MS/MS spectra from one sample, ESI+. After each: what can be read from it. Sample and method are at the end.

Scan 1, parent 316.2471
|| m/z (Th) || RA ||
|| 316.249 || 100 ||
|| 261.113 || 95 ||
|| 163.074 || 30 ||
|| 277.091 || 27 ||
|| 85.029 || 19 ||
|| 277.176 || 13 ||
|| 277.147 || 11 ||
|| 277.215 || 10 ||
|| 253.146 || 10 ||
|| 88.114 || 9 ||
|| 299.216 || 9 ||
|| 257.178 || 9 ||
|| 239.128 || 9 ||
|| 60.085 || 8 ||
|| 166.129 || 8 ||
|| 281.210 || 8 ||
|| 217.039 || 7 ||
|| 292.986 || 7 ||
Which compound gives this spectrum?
Ion formula probably C17H34NO4+. The call may need more than this one scan. Observed at 0.5 min.

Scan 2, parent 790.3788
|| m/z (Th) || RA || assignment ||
|| 415.210 || 100 || C24H31O6+ ||
|| 387.180 || 62 || C22H27O6+ ||
|| 404.205 || 49 || C22H30NO6+ ||
|| 219.174 || 35 || C15H23O+ ||
|| 622.375 || 23 || C37H52NO7+ ||
|| 281.135 || 10 ||  ||
|| 432.238 || 8 || C24H34NO6+ ||
|| 790.367 || 7 ||  ||
|| 135.079 || 7 ||  ||
|| 267.120 || 4 ||  ||
|| 622.408 || 4 ||  ||
|| 121.065 || 4 ||  ||
Annotation?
Ion formula probably C44H56NO12+. This ion alone may not settle the call. (p = 0.65). Observed at 0.5 min.

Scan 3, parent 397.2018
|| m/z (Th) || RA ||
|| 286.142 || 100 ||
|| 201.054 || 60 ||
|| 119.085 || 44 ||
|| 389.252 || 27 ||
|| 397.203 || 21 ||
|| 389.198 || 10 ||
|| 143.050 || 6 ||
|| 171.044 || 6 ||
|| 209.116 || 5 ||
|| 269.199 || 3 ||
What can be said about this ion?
Ion formula C24H29O5+; adduct and structure open. A better scan would help confirm this. Some main peaks are unassigned, so the spectrum may be mixed. Observed at 0.6 min.

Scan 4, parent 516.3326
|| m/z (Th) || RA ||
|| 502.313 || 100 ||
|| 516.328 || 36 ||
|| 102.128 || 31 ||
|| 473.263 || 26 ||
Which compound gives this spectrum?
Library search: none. Candidate ion formulas, none certain: C30H46NO6+ 0.35. Small ions: 102.128 C6H16N+. Observed at 0.6 min.

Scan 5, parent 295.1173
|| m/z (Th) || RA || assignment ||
|| 133.065 || 100 || C9H9O+ ||
|| 277.216 || 30 ||  ||
|| 149.023 || 23 || C8H5O3+ ||
|| 121.104 || 7 ||  ||
|| 123.078 || 7 ||  ||
|| 133.100 || 7 || C10H13+ ||
|| 278.176 || 6 ||  ||
|| 151.074 || 5 ||  ||
|| 119.087 || 4 ||  ||
|| 135.111 || 4 ||  ||
Which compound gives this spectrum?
Ion formula probably C15H19O6+. A better scan would help confirm this. (p = 0.70). Observed at 0.6 min.

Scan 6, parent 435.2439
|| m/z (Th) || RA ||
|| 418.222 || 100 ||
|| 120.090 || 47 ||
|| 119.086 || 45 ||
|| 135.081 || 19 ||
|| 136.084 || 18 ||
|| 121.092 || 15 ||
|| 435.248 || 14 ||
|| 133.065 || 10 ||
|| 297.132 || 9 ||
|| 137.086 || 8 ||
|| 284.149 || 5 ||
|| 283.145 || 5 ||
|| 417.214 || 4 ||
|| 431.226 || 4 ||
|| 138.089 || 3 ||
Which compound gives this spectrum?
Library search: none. Formula: undetermined. Small ions: 135.081 C9H11O+, 119.086 C9H11+. Observed at 0.6 min.

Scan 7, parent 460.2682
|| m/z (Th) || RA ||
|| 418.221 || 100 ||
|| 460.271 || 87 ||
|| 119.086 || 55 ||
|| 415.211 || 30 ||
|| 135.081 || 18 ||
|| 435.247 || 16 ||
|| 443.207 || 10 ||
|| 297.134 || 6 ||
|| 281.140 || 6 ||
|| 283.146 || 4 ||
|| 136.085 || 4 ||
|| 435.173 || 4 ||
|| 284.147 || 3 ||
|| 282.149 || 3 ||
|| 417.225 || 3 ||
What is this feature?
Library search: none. Formula: undetermined. Precursor loses C3H6 to 418.221, C2H7N to 415.211. Small ions: 135.081 C9H11O+, 119.086 C9H11+. Observed at 0.6 min.

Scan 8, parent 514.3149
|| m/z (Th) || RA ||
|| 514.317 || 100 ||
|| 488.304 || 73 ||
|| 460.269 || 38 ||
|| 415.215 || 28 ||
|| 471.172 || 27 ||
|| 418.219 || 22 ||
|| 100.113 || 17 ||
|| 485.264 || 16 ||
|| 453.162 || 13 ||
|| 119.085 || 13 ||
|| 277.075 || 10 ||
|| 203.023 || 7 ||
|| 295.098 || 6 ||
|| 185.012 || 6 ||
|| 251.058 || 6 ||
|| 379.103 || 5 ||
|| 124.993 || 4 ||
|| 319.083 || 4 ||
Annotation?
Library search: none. Formula: undetermined. Small ions: 119.085 C9H11+, 100.113 C6H14N+. Observed at 0.6 min.

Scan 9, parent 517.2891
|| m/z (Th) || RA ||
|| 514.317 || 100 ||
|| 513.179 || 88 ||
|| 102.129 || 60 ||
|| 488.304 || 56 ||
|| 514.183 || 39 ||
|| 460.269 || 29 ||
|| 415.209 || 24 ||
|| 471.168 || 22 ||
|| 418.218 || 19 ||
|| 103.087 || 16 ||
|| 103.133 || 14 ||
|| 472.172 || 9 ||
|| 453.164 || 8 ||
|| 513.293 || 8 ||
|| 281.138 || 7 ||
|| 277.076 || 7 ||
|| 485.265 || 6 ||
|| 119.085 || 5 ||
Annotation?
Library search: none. Formula: undetermined. Small ions: 103.087 C4H11N2O+, 102.129 C6H16N+. Observed at 0.6 min.

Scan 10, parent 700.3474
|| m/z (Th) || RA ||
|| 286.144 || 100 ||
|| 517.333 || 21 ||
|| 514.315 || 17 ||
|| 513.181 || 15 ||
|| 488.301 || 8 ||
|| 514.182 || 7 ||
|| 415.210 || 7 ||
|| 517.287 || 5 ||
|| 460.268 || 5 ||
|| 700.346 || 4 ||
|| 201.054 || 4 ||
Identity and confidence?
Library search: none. Candidate ion formulas, none certain: C34H55NO12P+ 0.18; C41H50NO9+ 0.12. Observed at 0.6 min.

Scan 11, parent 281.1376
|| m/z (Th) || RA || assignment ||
|| 135.080 || 100 || C9H11O+ ||
|| 281.140 || 47 || C15H21O5+ (precursor) ||
|| 133.065 || 41 || C9H9O+ ||
|| 151.028 || 29 ||  ||
|| 150.026 || 23 ||  ||
|| 149.024 || 16 || C8H5O3+ ||
|| 147.065 || 11 || C6H11O4+ ||
|| 69.036 || 11 ||  ||
|| 107.086 || 10 || C8H11+ ||
|| 129.055 || 7 || C6H9O3+ ||
|| 119.085 || 5 || C9H11+ ||
|| 207.091 || 4 ||  ||
|| 57.037 || 3 ||  ||
What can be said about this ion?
Ion C15H21O5+, likely [M+H]+ of C15H20O5; structure open. (p = 0.75). Observed at 0.7 min.

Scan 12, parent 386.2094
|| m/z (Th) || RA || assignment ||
|| 369.183 || 100 || C19H30O5P+ loss of NH3 ||
|| 313.120 || 91 || C15H22O5P+ loss of C4H11N ||
|| 386.208 || 13 || C19H33NO5P+ (precursor) ||
|| 257.059 || 10 || C11H14O5P+ ||
|| 175.015 || 6 || C6H8O4P+ ||
|| 83.050 || 6 || C5H7O+ ||
|| 369.278 || 4 ||  ||
What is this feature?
Ion formula probably C19H33NO5P+. (p = 0.57). Observed at 0.8 min.

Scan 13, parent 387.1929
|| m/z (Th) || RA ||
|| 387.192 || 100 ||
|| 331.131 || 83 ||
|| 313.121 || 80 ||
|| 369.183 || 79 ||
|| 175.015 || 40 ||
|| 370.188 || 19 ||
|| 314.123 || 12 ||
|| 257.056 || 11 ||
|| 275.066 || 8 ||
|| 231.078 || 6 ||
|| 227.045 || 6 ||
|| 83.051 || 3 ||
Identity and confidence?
Ion formula probably C21H27N2O5+. This ion alone may not settle the call. Observed at 0.8 min.

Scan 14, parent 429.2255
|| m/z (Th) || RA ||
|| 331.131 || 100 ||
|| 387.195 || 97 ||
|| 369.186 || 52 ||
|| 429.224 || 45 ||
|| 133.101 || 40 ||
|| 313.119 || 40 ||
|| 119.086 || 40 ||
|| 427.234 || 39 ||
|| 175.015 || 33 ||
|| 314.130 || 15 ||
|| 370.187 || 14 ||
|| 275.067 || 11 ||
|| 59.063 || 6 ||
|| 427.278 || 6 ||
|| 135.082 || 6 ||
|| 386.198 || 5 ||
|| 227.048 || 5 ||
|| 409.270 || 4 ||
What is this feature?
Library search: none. Formula: undetermined. Small ions: 133.101 C10H13+, 119.086 C9H11+. Observed at 0.8 min.

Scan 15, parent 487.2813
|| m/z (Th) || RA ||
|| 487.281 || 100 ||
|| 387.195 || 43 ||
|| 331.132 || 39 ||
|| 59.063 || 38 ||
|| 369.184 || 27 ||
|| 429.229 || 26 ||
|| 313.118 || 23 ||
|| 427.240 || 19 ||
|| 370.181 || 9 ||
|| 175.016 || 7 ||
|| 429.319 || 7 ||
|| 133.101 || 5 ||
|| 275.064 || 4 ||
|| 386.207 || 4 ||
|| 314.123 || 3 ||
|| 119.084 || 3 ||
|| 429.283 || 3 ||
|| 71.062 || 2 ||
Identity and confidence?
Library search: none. Formula: undetermined. Small ions: 133.101 C10H13+. Observed at 0.8 min.

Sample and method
This injection: run type: pooled QC; method: QTOF positive mode
Title: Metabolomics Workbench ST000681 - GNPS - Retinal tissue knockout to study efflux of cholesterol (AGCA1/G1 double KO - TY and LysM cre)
